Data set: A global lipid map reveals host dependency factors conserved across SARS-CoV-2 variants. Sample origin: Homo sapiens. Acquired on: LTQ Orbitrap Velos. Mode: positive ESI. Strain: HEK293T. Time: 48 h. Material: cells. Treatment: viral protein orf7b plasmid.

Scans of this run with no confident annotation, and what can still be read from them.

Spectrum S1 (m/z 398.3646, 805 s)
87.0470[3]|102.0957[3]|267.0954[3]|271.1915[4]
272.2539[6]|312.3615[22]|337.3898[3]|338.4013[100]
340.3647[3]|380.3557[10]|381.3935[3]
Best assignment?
Ion formula probably C24H48NO3+. A better scan would help confirm this. Much of the strong signal is not assigned to this ion.

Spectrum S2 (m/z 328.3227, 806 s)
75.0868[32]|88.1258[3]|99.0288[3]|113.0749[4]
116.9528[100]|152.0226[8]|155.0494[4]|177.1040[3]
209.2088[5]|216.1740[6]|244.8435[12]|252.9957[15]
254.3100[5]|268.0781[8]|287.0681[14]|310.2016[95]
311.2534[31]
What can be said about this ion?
Composition C20H42NO2+; not identified further. Much of the strong signal is not assigned to this ion.

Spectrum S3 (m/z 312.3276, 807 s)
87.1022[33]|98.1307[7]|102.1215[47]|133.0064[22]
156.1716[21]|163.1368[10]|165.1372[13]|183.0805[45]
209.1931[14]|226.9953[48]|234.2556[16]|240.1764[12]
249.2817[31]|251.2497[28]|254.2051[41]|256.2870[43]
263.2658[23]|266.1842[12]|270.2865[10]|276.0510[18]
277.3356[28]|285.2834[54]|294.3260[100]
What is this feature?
Ion formula probably C20H42NO+. A better scan would help confirm this. Much of the strong signal is not assigned to this ion.
